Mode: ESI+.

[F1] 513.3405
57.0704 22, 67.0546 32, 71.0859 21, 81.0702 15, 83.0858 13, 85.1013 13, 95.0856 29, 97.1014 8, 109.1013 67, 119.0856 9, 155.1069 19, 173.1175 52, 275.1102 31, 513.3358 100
By mass alone: 173.1175 C9H17O3+, 155.1069 C9H15O2+, 119.0856 C9H11+, 109.1013 C8H13+, 97.1014 C7H13+, 95.0856 C7H11+, 85.1013 C6H13+, 83.0858 C6H11+, 81.0702 C6H9+, 71.0859 C5H11+, 67.0546 C5H7+, 57.0704 C4H9+. Tentative formulas, best first: C28H49O8+, score 0.19. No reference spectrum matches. tR 8.2 min.

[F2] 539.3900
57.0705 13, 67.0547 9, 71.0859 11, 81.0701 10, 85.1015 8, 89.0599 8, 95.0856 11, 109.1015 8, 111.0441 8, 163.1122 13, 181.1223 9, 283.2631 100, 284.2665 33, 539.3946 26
By mass alone: 163.1122 C11H15O+, 111.0441 C6H7O2+, 109.1015 C8H13+, 95.0856 C7H11+, 89.0599 C4H9O2+, 85.1015 C6H13+, 81.0701 C6H9+, 71.0859 C5H11+, 67.0547 C5H7+, 57.0705 C4H9+. No formula scored well. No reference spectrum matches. tR 8.2 min.

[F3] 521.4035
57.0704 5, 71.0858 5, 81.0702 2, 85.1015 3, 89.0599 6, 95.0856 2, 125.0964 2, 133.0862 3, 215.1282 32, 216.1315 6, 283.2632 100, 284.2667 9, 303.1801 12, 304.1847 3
Tentatively CCCCCCCCCCCCCCCC(=O)OCCOCCOCCOCCOCCOCCO or a related isomer (C28H56O8, [M+H]+). Estimated probability 0.50. tR 8.2 min.
Peaks: m/z 57.0704 C4H9+; m/z 71.0858 C5H11+; m/z 215.1282 C11H19O4+; m/z 283.2632 C18H35O2+
Structure candidates for C28H56O8 [M+H]+, most likely first: CCCCCCCCCCCCCCCC(=O)OCCOCCOCCOCCOCCOCCO 0.50; not listed 0.50

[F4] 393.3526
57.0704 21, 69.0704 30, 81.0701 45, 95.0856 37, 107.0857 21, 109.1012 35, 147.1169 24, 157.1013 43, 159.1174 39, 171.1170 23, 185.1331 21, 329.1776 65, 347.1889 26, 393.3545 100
By mass alone: 171.1170 C13H15+, 159.1174 C12H15+, 157.1013 C12H13+, 147.1169 C11H15+, 109.1012 C8H13+, 107.0857 C8H11+, 95.0856 C7H11+, 81.0701 C6H9+, 69.0704 C5H9+, 57.0704 C4H9+. No formula scored well. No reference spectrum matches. tR 8.3 min.

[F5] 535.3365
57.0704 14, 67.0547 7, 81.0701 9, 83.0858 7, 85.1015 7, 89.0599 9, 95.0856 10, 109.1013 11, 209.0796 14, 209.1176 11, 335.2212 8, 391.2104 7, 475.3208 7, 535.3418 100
By mass alone: 109.1013 C8H13+, 95.0856 C7H11+, 89.0599 C4H9O2+, 85.1015 C6H13+, 83.0858 C6H11+, 81.0701 C6H9+, 67.0547 C5H7+, 57.0704 C4H9+. Often a marker: 89.0599 (polyethylene glycol unit); isomers are possible. No formula scored well. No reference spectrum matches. tR 8.3 min.

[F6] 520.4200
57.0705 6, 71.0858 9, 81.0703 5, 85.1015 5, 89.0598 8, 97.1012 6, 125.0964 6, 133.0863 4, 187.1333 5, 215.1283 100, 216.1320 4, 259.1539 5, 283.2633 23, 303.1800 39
Tentative composition C28H58NO7+. Estimated probability 0.57. tR 8.3 min.
Peaks: m/z 57.0705 C4H9+; m/z 71.0858 C5H11+; m/z 81.0703 C6H9+; m/z 85.1015 C6H13+; m/z 97.1012 C7H13+; m/z 187.1333 C10H19O3+; m/z 215.1283 C11H19O4+; m/z 259.1539 C13H23O5+; m/z 283.2633 C18H35O2+

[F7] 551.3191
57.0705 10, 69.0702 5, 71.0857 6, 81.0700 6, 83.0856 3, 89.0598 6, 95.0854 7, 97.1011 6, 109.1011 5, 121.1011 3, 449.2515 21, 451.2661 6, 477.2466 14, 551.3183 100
Tentative composition C28H48NaO9+. Estimated probability 0.64. tR 8.3 min.
Peaks: m/z 57.0705 C4H9+; m/z 69.0702 C5H9+; m/z 71.0857 C5H11+; m/z 81.0700 C6H9+; m/z 83.0856 C6H11+; m/z 89.0598 C4H9O2+; m/z 95.0854 C7H11+; m/z 97.1011 C7H13+; m/z 109.1011 C8H13+; m/z 449.2515 C23H38NaO7+; m/z 451.2661 C23H40NaO7+; m/z 477.2466 C24H38NaO8+; m/z 551.3183 precursor

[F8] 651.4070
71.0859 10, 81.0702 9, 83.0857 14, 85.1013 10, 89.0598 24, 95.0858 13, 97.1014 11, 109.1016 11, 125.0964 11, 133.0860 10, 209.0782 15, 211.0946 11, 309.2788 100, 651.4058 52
By mass alone: 109.1016 C8H13+, 97.1014 C7H13+, 95.0858 C7H11+, 89.0598 C4H9O2+, 85.1013 C6H13+, 83.0857 C6H11+, 81.0702 C6H9+, 71.0859 C5H11+. Often a marker: 89.0598 (polyethylene glycol unit); isomers are possible. Tentative formulas, best first: C34H60NaO10+, score 0.31. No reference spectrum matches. tR 8.3 min.

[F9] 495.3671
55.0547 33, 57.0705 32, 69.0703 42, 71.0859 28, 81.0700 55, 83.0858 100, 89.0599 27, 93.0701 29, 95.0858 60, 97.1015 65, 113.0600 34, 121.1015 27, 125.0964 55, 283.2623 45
Tentative formulas, best first: C29H51O6+, score 0.89. If right, neutral C29H50O6, [M+H]+. Assuming C29H51O6+: peaks explained: 283.2623 C18H35O2+, 113.0600 C6H9O2+, 97.1015 C7H13+, 95.0858 C7H11+, 93.0701 C7H9+, 83.0858 C6H11+, 81.0700 C6H9+, 71.0859 C5H11+, 69.0703 C5H9+, 57.0705 C4H9+, 55.0547 C4H7+. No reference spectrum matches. tR 8.3 min.

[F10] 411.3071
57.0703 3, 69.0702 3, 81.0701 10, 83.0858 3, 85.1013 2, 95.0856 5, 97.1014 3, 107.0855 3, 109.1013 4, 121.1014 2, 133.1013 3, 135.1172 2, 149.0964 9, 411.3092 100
By mass alone: 149.0964 C10H13O+, 135.1172 C10H15+, 109.1013 C8H13+, 107.0855 C8H11+, 97.1014 C7H13+, 95.0856 C7H11+, 85.1013 C6H13+, 83.0858 C6H11+, 81.0701 C6H9+, 69.0702 C5H9+, 57.0703 C4H9+. No formula scored well. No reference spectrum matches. tR 8.3 min.

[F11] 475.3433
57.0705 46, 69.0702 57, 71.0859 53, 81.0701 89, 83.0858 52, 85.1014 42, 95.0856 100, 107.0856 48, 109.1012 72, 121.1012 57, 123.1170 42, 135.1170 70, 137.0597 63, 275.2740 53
By mass alone: 135.1170 C10H15+, 123.1170 C9H15+, 109.1012 C8H13+, 107.0856 C8H11+, 95.0856 C7H11+, 85.1014 C6H13+, 83.0858 C6H11+, 81.0701 C6H9+, 71.0859 C5H11+, 69.0702 C5H9+, 57.0705 C4H9+. No formula scored well. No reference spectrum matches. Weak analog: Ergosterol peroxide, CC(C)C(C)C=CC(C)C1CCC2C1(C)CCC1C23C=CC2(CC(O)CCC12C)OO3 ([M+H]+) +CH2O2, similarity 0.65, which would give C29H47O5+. tR 8.3 min.

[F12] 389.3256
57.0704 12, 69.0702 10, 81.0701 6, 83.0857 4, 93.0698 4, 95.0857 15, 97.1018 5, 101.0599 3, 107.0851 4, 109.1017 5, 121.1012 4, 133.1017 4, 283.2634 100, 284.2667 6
Tentative composition C22H45O5+. Estimated probability 0.61. tR 8.3 min.
Peaks: m/z 57.0704 C4H9+; m/z 69.0702 C5H9+; m/z 81.0701 C6H9+; m/z 93.0698 C7H9+; m/z 95.0857 C7H11+; m/z 97.1018 C7H13+; m/z 109.1017 C8H13+; m/z 283.2634 C18H35O2+
Structure candidates for C22H44O5 [M+H]+, most likely first: 2-[2-(2-hydroxyethoxy)ethoxy]ethyl hexadecanoate, CCCCCCCCCCCCCCCC(=O)OCCOCCOCCO 0.38; not listed 0.62

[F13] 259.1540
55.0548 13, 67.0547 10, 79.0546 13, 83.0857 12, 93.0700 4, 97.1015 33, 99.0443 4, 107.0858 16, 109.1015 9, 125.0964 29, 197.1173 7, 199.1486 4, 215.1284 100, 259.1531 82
Tentatively 1,4,7-trioxacyclohexadecane-8,16-dione, O=C1CCCCCCCC(=O)OCCOCCO1 or a related isomer (C13H22O5, [M+H]+). Estimated probability 0.51. tR 8.3 min.
Peaks: m/z 55.0548 C4H7+; m/z 67.0547 C5H7+; m/z 79.0546 C6H7+; m/z 83.0857 C6H11+; m/z 93.0700 C7H9+; m/z 97.1015 C7H13+; m/z 107.0858 C8H11+; m/z 109.1015 C8H13+; m/z 197.1173 C11H17O3+; m/z 215.1284 C11H19O4+; m/z 259.1531 precursor
Structure candidates, most likely first: 1,4,7-trioxacyclohexadecane-8,16-dione, O=C1CCCCCCCC(=O)OCCOCCO1 as [M+H]+ 0.33; 9-[2-(2-hydroxyethoxy)ethoxy]-9-oxononanoic acid, O=C(O)CCCCCCCC(=O)OCCOCCO as [M+H-H2O]+ 0.05; bis(2-hydroxyethyl) nonanedioate, O=C(CCCCCCCC(=O)OCCO)OCCO as [M+H-H2O]+ 0.04; not listed 0.58

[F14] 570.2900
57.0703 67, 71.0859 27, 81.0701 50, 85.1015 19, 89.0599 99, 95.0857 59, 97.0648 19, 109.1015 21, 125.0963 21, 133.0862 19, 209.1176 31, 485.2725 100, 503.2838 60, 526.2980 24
By mass alone: 109.1015 C8H13+, 97.0648 C6H9O+, 95.0857 C7H11+, 89.0599 C4H9O2+, 85.1015 C6H13+, 81.0701 C6H9+, 71.0859 C5H11+, 57.0703 C4H9+. Often a marker: 89.0599 (polyethylene glycol unit); isomers are possible. No formula scored well. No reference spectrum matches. tR 8.3 min.

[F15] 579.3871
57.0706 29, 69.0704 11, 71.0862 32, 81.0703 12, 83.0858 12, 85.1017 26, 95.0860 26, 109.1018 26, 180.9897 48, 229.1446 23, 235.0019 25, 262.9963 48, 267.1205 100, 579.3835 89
By mass alone: 109.1018 C8H13+, 95.0860 C7H11+, 85.1017 C6H13+, 83.0858 C6H11+, 81.0703 C6H9+, 71.0862 C5H11+, 69.0704 C5H9+. Tentative formulas, best first: C27H56N4O7P+, score 0.11. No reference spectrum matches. tR 8.3 min.

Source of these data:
Organism: Homo sapiens
Mass spectrometer: Q Exactive
Preparation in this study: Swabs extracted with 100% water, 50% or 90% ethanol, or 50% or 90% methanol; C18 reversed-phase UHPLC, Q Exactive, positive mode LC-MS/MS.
Swab type: S3
Method: C18 RP-UHPLC Q Exactive positive
Material: feces
Extract: 90% methanol
Data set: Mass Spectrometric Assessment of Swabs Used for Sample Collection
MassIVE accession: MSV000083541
